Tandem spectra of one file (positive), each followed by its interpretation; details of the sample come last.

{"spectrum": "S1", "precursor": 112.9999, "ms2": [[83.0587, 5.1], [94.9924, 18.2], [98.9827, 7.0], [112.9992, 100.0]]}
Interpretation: Composition CH6O4P+; not identified further. This scan alone may not settle the call. Observed at 42 s.

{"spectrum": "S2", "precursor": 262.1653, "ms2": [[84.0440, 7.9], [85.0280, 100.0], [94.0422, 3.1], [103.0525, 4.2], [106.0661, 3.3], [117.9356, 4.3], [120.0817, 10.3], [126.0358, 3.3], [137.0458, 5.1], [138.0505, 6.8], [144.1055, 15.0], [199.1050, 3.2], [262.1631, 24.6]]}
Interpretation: Best ion formula, uncertain: C12H24NO5+. Observed at 45 s.
Peaks: 84.0440 = C4H6NO+; 85.0280 = C4H5O2+; 262.1631 = C12H24NO5+ (precursor)

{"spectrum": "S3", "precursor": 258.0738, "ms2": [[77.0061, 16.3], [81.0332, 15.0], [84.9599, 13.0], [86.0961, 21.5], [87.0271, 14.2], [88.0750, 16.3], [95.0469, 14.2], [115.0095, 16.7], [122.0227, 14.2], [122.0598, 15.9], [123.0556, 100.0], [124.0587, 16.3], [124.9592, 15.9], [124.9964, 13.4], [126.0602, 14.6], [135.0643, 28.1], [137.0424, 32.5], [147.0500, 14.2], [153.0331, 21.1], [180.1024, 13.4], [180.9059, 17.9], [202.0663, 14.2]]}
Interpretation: Fragments with one fitting formula: 88.0750 C4H10NO+, 86.0961 C5H12N+. Observed at 45 s.

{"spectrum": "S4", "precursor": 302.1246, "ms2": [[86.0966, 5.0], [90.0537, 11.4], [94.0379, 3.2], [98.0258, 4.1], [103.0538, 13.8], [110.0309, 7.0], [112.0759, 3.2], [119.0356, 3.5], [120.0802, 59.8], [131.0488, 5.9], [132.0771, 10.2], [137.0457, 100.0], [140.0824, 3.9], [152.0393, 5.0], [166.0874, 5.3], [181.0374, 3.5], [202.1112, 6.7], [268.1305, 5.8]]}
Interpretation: Best ion formula, uncertain: C14H16N5O3+. Observed at 46 s.
Peaks: 103.0538 = C8H7+; 120.0802 = C8H10N+; 131.0488 = C9H7O+; 132.0771 = C4H10N3O2+; 137.0457 = C5H5N4O+

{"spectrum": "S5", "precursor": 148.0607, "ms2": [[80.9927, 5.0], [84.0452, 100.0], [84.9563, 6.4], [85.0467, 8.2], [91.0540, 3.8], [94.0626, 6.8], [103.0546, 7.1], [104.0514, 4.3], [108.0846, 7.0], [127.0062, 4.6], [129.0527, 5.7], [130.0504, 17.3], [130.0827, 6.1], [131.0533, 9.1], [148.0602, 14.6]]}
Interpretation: Likely glutamic acid, NC(CCC(=O)O)C(=O)O (C5H9NO4, [M+H]+). Class: Carboxylic acids and derivatives. This scan alone may not settle the call. Observed at 47 s.
Structure candidates for C5H9NO4 [M+H]+, most likely first: glutamic acid, NC(CCC(=O)O)C(=O)O, p=0.87; none of these, p=0.13
Peaks: 84.0452 = C4H6NO+ (loss of CH2O2 + H2O); 130.0504 = C5H8NO3+ (loss of H2O); 148.0602 = C5H10NO4+ (precursor)

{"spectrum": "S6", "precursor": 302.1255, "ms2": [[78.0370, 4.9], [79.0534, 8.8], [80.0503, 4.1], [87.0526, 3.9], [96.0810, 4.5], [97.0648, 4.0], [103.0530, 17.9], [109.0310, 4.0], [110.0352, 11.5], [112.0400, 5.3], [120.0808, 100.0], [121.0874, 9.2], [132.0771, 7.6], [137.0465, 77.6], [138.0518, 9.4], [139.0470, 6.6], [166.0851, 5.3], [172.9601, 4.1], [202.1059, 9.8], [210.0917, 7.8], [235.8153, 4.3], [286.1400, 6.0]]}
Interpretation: Best ion formula, uncertain: C14H16N5O3+. This scan alone may not settle the call. Observed at 47 s.
Peaks: 79.0534 = C6H7+; 80.0503 = C5H6N+; 96.0810 = C6H10N+; 97.0648 = C6H9O+; 110.0352 = C4H4N3O+; 112.0400 = C5H6NO2+; 120.0808 = C8H10N+; 132.0771 = C4H10N3O2+; 137.0465 = C7H7NO2+•; 166.0851 = C9H12NO2+

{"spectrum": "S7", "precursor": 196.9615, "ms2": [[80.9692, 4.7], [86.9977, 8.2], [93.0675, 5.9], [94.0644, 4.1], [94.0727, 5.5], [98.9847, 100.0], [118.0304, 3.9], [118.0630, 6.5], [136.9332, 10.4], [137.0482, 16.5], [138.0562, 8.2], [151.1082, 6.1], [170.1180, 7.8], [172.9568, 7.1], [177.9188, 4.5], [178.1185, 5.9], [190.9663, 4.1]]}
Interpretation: Likely inorganic or metal-containing ion. Observed at 49 s.

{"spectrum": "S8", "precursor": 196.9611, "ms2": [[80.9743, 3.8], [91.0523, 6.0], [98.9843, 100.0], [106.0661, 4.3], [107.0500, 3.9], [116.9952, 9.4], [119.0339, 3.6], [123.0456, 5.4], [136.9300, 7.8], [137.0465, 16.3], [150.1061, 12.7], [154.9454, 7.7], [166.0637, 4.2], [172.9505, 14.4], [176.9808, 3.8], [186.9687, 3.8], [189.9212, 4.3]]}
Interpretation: Likely inorganic or metal-containing ion. Observed at 49 s.

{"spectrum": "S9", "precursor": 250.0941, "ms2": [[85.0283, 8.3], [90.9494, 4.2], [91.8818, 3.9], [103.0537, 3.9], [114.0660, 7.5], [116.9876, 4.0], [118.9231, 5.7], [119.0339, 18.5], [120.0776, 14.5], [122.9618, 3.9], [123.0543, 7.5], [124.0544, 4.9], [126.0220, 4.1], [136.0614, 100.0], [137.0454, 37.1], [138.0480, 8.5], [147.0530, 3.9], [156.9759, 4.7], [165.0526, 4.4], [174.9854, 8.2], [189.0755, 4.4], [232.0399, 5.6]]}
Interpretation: Likely formula C10H11N5O3 ([M+H]+, ion C10H12N5O3+). Observed at 49 s.
Peaks: 85.0283 = C4H5O2+; 114.0660 = C4H8N3O+; 123.0543 = C6H7N2O+; 136.0614 = C5H6N5+; 137.0454 = C5H5N4O+

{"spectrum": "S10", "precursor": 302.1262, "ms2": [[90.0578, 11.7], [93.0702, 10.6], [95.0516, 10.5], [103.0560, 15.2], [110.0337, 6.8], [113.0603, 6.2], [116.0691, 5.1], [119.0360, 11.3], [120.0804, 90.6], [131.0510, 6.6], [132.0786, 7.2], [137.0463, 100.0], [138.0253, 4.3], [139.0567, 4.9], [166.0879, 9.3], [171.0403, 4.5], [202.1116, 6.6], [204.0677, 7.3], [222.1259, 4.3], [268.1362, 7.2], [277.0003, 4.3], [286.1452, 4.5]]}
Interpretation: Best ion formula, uncertain: C14H16N5O3+. This scan alone may not settle the call. Observed at 50 s.
Peaks: 93.0702 = C7H9+; 110.0337 = C4H4N3O+; 113.0603 = C6H9O2+; 119.0360 = C7H5NO+•; 120.0804 = C8H10N+; 137.0463 = C5H5N4O+

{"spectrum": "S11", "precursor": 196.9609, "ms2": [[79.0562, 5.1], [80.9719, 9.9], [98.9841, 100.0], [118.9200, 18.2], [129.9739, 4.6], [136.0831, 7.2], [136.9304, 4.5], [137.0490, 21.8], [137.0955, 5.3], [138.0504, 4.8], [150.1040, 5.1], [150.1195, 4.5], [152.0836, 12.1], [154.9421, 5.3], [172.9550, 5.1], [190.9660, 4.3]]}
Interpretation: Likely inorganic or metal-containing ion. Observed at 50 s.

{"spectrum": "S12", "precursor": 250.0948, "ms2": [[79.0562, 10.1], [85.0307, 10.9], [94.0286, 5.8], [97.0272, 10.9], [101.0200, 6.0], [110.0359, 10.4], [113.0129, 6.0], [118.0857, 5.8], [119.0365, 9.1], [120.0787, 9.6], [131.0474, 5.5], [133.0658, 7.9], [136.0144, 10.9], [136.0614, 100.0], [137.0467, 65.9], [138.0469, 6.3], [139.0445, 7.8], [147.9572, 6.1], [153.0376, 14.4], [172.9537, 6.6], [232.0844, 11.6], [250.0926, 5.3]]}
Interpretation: Likely formula C10H11N5O3 ([M+H]+, ion C10H12N5O3+). This scan alone may not settle the call. Observed at 50 s.
Peaks: 94.0286 = C5H4NO+; 110.0359 = C6H6O2+•; 136.0614 = C5H6N5+; 137.0467 = C7H7NO2+•; 250.0926 = C10H12N5O3+ (precursor)

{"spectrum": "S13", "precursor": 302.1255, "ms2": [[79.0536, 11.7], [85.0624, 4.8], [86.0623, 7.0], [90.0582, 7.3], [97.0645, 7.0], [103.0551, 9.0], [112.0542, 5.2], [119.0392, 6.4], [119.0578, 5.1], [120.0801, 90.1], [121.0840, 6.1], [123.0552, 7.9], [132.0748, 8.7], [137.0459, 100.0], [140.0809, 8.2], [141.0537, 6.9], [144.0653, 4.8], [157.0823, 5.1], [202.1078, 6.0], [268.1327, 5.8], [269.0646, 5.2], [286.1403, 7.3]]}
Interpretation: Best ion formula, uncertain: C14H16N5O3+. This scan alone may not settle the call. Observed at 51 s.
Peaks: 79.0536 = C6H7+; 97.0645 = C6H9O+; 120.0801 = C8H10N+; 123.0552 = C6H7N2O+; 137.0459 = C5H5N4O+; 140.0809 = C6H10N3O+; 141.0537 = C7H9O3+; 144.0653 = C6H10NO3+; 202.1078 = C10H12N5+

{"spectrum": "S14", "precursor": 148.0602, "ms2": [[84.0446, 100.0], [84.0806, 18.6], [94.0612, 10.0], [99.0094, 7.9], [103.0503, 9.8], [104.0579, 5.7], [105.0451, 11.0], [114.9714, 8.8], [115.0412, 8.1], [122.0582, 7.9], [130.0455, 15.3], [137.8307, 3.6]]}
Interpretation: Likely formula C5H9NO4 ([M+H]+, ion C5H10NO4+). Class: Carboxylic acids and derivatives. This scan alone may not settle the call. Observed at 51 s.
Structure candidates for C5H9NO4 [M+H]+, most likely first: glutamic acid, NC(CCC(=O)O)C(=O)O, p=0.35; 4-Hydroxyglutamate semialdehyde, NC(CC(O)C=O)C(=O)O, p=0.05; none of these, p=0.60
Peaks: 84.0446 = C4H6NO+ (loss of CH2O2 + H2O)

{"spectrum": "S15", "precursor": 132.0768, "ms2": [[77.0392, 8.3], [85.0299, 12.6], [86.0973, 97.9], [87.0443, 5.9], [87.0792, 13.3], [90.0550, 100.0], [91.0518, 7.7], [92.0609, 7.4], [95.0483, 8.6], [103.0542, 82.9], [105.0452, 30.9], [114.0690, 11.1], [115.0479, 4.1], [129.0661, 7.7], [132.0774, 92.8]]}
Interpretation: Likely Creatine, CN(CC(=O)O)C(=N)N (C4H9N3O2, [M+H]+). Observed at 52 s.

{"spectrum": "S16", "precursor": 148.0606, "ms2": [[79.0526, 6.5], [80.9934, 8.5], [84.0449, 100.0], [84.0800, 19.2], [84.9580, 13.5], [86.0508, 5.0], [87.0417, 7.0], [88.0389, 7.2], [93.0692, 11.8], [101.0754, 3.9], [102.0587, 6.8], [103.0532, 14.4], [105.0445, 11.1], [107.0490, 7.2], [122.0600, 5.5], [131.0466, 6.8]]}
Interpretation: Likely formula C5H9NO4 ([M+H]+, ion C5H10NO4+). Observed at 52 s.
Structure candidates for C5H9NO4 [M+H]+, most likely first: glutamic acid, NC(CCC(=O)O)C(=O)O, p=0.33; 4-Hydroxyglutamate semialdehyde, NC(CC(O)C=O)C(=O)O, p=0.06; 2-Oxo-4-hydroxy-5-aminovalerate, NCC(O)CC(=O)C(=O)O, p=0.03; none of these, p=0.58
Peaks: 84.0449 = C4H6NO+ (loss of CH2O2 + H2O); 88.0389 = C3H6NO2+ (loss of C2H4O2)

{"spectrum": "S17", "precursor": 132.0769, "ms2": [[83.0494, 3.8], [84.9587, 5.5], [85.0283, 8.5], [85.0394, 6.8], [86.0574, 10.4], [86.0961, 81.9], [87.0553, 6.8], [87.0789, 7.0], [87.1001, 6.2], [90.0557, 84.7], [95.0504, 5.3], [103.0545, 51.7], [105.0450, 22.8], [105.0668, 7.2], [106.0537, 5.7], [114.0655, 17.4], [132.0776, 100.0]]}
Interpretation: Likely Creatine, CN(CC(=O)O)C(=N)N (C4H9N3O2, [M+H]+). Observed at 53 s.

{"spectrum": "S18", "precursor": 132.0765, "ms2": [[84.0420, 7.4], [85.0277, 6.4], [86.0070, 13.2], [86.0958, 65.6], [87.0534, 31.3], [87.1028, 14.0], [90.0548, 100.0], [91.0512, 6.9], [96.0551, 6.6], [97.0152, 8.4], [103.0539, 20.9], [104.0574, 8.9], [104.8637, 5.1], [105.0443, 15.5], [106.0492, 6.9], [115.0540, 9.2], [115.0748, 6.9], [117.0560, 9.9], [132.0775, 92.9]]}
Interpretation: Likely Creatine, CN(CC(=O)O)C(=N)N (C4H9N3O2, [M+H]+). Observed at 54 s.

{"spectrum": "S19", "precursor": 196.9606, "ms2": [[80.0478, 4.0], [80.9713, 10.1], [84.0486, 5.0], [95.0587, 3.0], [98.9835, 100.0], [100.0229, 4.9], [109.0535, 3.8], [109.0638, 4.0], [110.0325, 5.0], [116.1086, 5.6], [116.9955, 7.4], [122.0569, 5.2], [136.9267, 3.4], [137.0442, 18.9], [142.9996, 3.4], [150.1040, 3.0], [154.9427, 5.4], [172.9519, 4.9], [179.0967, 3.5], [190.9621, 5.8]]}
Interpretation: Likely inorganic or metal-containing ion. Observed at 55 s.

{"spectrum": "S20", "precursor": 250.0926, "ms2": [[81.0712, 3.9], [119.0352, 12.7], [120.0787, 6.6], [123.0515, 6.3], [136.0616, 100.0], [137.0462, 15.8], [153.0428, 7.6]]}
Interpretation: Likely formula C10H11N5O3 ([M+H]+, ion C10H12N5O3+). Observed at 55 s.
Structure candidates for C10H11N5O3 [M+H]+, most likely first: Nc1ncnc2c1ncn2C1OC(CO)C=C1O, p=0.10; Nc1ncnc2c1ncn2C1C=C(O)C(CO)O1 (in silico), p=0.06; Nc1ncnc2c1ncn2C1OC(CO)C2OC21, p=0.03; none of these, p=0.81
Peaks: 119.0352 = C5H3N4+; 136.0616 = C5H6N5+; 137.0462 = C5H5N4O+

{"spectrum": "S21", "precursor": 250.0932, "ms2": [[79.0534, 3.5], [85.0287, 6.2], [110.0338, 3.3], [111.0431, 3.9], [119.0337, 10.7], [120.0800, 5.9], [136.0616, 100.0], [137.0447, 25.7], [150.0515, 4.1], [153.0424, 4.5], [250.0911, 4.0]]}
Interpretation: Likely formula C10H11N5O3 ([M+H]+, ion C10H12N5O3+). Observed at 56 s.
Structure candidates for C10H11N5O3 [M+H]+, most likely first: Nc1ncnc2c1ncn2C1OC(CO)C=C1O, p=0.10; Nc1ncnc2c1ncn2C1C=C(O)C(CO)O1 (in silico), p=0.06; Nc1ncnc2c1ncn2C1OC(CO)C2OC21, p=0.03; none of these, p=0.81
Peaks: 85.0287 = C4H5O2+; 120.0800 = C8H10N+; 136.0616 = C5H6N5+; 137.0447 = C5H5N4O+; 250.0911 = C10H12N5O3+ (precursor)

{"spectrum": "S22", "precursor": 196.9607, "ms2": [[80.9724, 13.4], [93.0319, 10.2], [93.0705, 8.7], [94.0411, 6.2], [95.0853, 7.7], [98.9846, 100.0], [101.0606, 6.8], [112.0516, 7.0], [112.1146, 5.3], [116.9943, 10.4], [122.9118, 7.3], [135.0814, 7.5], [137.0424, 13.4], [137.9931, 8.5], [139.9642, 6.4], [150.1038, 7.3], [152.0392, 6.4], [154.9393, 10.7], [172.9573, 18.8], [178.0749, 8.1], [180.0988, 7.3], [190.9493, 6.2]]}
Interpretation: Likely inorganic or metal-containing ion. Observed at 56 s.

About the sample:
Species: Mus musculus
Acquired on: maXis
Study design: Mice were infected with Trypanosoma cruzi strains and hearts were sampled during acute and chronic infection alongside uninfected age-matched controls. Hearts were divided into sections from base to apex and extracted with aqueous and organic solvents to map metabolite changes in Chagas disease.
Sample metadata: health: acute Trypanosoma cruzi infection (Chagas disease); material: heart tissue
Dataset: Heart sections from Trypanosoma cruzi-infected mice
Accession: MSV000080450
